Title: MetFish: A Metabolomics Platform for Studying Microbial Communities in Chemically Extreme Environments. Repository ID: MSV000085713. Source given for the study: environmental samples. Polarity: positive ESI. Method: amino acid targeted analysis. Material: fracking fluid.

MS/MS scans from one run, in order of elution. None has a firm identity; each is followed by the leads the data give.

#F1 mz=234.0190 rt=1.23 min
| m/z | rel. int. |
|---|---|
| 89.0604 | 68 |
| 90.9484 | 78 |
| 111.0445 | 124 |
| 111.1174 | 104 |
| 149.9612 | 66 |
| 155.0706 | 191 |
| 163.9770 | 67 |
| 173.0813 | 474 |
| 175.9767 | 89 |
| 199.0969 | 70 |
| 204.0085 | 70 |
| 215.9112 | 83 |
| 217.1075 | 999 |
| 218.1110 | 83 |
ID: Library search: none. No formula scored well.

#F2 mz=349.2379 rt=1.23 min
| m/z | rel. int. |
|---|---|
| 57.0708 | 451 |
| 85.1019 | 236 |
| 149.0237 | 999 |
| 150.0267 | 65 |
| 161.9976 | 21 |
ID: [M+H]+ of C21H32O4; a weak lead is 2-O-(8-methylnonyl) 1-O-propyl benzene-1,2-dicarboxylate, CCCOC(=O)c1ccccc1C(=O)OCCCCCCCC(C)C or something close to it. Class: Benzene and substituted derivatives. Estimated probability 0.51.
Peak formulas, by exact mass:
- 149.0237 = C8H5O3+
- 85.1019 = C6H13+
- 57.0708 = C4H9+

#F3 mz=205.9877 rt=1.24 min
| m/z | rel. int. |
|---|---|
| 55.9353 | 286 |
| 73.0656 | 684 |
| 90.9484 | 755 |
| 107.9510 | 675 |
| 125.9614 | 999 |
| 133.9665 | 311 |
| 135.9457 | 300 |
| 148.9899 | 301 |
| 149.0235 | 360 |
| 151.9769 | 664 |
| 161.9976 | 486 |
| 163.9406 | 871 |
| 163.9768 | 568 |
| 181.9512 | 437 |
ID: Reads as inorganic or metal-containing ion. Estimated probability 0.80.

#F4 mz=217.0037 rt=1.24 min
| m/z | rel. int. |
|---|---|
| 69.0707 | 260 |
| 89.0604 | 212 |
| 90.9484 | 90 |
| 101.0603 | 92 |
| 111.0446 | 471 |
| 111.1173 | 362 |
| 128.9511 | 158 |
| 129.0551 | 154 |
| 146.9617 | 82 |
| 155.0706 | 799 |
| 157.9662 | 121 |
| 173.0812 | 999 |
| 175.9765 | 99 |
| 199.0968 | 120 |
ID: Reads as inorganic or metal-containing ion. Estimated probability 0.80.

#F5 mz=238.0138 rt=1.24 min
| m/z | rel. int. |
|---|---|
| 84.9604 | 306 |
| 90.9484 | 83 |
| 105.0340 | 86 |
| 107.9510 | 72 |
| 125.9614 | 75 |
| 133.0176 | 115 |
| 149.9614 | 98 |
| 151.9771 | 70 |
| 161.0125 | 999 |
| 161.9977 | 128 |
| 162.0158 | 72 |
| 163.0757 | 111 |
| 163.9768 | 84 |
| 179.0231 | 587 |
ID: Probably not a sample metabolite as such: calcium adduct ion, CaC8H7N4ONa+. Estimated probability 0.55.

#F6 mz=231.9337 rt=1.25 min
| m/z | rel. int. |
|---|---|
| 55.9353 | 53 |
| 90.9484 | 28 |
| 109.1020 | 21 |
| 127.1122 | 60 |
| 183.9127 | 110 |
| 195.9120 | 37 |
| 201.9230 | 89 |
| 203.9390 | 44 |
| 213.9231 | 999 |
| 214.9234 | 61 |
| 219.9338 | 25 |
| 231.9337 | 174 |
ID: Reads as inorganic or metal-containing ion. Estimated probability 0.80.

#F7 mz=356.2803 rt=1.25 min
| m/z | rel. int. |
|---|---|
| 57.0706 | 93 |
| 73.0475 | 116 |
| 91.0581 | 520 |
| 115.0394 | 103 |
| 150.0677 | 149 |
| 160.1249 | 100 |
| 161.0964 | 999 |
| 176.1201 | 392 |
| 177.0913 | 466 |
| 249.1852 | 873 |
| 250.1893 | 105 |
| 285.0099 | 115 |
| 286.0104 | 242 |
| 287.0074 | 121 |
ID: Tentative composition C20H38NO4+. Estimated probability 0.53.
Peak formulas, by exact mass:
- 177.0913 = C11H13O2+
- 176.1201 = C12H16O+•
- 161.0964 = C11H13O+
- 160.1249 = C12H16+•
- 150.0677 = C9H10O2+•
- 115.0394 = C5H7O3+
- 57.0706 = C4H9+

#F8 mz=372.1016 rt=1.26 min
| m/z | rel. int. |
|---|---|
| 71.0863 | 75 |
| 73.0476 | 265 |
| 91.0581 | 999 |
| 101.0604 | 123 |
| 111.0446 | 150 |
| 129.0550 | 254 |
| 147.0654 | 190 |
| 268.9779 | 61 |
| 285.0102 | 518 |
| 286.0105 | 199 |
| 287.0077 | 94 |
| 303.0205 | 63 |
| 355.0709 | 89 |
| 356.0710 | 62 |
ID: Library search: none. Formula candidates: C18H18N3O4S+, score 0.63. The first would be C18H17N3O4S as [M+H]+. Under C18H18N3O4S+: assigned ions: 356.0710 C17H14N3O4S+, 147.0654 C6H11O4+, 129.0550 C6H9O3+, 111.0446 C6H7O2+, 101.0604 C5H9O2+, 91.0581 C4H11S+, 71.0863 C5H11+.

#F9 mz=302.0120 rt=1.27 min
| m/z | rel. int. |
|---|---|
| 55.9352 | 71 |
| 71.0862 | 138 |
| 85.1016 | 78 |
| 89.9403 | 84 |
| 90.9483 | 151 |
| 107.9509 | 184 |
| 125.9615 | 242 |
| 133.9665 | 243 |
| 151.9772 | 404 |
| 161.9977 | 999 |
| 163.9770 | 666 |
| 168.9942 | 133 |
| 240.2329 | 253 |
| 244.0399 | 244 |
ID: Probably not a sample metabolite as such: iron adduct ion, FeC13H12NO4+. Estimated probability 0.62.

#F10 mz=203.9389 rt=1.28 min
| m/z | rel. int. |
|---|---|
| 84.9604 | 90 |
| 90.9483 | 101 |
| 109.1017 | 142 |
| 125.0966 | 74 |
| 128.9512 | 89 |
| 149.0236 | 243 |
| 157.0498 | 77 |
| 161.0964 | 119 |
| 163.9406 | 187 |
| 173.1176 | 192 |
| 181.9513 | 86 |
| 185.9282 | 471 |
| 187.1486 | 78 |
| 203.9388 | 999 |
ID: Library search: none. No formula scored well. Precursor loses H2O to 185.9282.

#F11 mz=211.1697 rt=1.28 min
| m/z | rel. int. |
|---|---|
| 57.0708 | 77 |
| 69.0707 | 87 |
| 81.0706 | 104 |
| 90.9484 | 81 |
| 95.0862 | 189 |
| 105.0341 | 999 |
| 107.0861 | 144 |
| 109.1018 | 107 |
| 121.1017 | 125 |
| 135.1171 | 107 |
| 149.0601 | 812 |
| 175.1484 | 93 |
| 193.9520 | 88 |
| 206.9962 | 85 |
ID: The ion is C13H23O2+.

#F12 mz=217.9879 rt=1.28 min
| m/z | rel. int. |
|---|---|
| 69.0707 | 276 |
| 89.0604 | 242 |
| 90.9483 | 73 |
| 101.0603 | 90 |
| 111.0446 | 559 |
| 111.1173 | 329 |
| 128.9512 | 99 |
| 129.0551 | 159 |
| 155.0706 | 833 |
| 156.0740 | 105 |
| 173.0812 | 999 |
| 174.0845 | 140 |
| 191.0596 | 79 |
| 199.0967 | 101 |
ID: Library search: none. No formula scored well.

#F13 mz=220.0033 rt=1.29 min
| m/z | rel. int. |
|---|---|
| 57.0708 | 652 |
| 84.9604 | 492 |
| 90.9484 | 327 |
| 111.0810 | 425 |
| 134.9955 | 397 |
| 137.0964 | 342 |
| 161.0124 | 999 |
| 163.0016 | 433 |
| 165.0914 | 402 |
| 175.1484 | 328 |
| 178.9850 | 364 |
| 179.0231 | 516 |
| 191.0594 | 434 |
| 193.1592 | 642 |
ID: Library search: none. No formula scored well.

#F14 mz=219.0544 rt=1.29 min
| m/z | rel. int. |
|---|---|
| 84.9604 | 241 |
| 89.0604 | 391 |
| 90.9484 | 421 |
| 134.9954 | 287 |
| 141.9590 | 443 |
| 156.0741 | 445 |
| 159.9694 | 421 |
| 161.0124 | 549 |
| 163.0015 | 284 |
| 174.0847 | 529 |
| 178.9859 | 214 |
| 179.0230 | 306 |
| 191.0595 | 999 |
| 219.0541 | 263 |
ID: Reads as metal adduct ion. Estimated probability 0.53.

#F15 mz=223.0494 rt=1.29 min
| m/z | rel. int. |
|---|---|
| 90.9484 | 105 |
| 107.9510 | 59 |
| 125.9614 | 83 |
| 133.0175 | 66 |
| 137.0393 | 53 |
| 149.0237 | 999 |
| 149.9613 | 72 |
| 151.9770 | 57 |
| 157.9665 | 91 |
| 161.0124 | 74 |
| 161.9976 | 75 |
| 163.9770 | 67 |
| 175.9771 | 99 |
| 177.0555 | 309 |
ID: Probably not a sample metabolite as such: calcium adduct ion, CaC7H14NO3Na+. Estimated probability 0.59.

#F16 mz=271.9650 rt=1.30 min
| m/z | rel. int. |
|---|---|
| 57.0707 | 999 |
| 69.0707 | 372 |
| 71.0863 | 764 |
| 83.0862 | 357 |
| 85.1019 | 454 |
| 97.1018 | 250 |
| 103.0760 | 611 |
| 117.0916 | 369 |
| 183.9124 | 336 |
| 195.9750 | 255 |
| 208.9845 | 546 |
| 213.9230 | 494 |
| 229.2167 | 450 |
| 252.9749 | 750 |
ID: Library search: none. No formula scored well. Small ions: 71.0863 C5H11+, 69.0707 C5H9+, 57.0707 C4H9+.

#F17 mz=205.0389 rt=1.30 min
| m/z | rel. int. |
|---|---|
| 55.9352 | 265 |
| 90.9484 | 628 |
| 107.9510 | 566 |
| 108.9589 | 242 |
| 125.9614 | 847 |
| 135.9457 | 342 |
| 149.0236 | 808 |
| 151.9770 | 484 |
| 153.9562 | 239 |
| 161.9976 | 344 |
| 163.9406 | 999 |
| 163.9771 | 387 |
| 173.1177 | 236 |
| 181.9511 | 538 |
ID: Reads as inorganic or metal-containing ion. Estimated probability 0.80.

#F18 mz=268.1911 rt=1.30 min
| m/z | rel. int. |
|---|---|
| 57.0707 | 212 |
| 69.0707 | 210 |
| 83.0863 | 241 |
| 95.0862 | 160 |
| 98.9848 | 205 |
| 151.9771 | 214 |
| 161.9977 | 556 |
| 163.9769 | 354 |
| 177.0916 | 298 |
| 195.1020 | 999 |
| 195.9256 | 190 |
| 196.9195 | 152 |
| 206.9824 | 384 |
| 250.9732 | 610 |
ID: C15H26NO3+; most likely C15H22O3 as [M+NH4]+. No structure assigned. Much of the strong signal is not assigned to this ion.

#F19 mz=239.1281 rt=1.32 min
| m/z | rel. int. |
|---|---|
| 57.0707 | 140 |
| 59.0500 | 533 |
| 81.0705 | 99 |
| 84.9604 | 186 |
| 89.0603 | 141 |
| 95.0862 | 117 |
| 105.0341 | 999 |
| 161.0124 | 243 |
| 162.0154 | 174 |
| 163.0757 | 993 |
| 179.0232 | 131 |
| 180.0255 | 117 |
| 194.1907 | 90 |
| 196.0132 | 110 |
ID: C13H19O4+; most likely C13H18O4 as [M+H]+. No structure assigned. Estimated probability 0.78.
Peak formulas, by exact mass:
- 163.0757 = C10H11O2+
- 105.0341 = C7H5O+
- 95.0862 = C7H11+
- 89.0603 = C4H9O2+
- 81.0705 = C6H9+
- 59.0500 = C3H7O+
- 57.0707 = C4H9+

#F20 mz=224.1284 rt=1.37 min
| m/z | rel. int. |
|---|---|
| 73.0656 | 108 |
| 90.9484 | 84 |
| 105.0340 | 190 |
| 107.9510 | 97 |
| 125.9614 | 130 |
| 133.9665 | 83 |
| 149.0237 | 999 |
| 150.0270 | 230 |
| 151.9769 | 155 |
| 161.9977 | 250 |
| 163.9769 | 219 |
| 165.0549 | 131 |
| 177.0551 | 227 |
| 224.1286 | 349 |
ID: Tentative composition C12H18NO3+. Much of the strong signal is not assigned to this ion.

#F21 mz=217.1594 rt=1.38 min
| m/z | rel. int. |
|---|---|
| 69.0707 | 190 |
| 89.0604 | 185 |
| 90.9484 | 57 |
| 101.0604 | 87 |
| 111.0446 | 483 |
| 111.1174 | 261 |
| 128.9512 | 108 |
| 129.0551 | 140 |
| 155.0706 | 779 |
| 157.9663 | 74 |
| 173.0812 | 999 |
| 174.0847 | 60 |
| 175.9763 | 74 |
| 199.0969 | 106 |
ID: Tentative composition C15H21O+. Much of the strong signal is not assigned to this ion.

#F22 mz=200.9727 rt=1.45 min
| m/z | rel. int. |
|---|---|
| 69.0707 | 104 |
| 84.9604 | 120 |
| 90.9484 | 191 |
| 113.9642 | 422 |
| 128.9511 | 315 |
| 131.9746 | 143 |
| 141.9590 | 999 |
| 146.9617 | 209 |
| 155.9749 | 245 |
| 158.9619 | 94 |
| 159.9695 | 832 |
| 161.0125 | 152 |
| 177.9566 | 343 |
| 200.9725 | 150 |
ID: Reads as inorganic or metal-containing ion. Estimated probability 0.80.

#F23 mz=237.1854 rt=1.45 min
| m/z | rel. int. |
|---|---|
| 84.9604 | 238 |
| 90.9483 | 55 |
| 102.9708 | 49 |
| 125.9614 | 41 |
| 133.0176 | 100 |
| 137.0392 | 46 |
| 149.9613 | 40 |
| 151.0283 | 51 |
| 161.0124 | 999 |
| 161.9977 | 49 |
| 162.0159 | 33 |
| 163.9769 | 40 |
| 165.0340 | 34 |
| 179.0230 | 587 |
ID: Tentative composition C15H25O2+. The call may need more than this one scan. Much of the strong signal is not assigned to this ion.

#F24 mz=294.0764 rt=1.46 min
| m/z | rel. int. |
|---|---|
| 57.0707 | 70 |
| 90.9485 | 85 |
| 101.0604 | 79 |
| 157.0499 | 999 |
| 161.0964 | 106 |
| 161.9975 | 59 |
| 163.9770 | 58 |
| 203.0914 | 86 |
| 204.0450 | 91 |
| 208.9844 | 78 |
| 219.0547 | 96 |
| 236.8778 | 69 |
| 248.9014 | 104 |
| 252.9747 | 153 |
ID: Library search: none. Formula candidates: C17H12NO4+, score 0.43. Small ions: 101.0604 C5H9O2+, 57.0707 C4H9+.

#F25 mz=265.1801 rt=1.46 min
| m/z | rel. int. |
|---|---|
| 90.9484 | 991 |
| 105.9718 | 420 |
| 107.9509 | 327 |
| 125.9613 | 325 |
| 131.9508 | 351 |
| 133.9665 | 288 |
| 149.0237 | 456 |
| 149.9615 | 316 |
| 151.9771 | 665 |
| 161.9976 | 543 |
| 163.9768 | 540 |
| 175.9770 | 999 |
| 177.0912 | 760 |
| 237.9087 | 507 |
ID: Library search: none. No formula scored well.

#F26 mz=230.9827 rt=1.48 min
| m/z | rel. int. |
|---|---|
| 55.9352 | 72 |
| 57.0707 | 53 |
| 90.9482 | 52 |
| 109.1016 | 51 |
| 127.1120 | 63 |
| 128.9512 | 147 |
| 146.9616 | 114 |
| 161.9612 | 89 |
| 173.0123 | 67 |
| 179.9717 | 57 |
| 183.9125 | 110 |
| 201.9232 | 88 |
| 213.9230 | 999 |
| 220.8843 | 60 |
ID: Reads as inorganic or metal-containing ion. Estimated probability 0.80.

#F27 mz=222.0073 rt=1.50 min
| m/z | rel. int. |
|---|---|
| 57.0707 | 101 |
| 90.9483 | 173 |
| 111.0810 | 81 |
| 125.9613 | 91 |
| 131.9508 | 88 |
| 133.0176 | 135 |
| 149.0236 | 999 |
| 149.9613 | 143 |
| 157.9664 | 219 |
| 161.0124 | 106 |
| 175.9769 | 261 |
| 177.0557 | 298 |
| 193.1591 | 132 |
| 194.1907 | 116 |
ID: Probably not a sample metabolite as such: calcium adduct ion, CaC9H7N2ONa+. Estimated probability 0.59.

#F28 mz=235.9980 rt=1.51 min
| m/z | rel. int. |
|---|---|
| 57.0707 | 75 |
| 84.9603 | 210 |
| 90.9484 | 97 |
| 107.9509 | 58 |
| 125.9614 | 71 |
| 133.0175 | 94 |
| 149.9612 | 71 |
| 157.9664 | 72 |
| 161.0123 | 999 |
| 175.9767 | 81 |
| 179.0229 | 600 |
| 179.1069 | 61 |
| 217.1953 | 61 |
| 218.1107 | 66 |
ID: Probably not a sample metabolite as such: calcium adduct ion, CaC7H9O5Na+. Estimated probability 0.56.

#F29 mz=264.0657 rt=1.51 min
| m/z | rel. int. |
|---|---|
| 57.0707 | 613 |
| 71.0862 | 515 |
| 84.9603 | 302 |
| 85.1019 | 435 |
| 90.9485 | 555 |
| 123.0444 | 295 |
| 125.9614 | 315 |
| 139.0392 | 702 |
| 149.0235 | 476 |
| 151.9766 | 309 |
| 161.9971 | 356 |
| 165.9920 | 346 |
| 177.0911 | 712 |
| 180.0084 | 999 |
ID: Reads as metal adduct ion. Estimated probability 0.55.
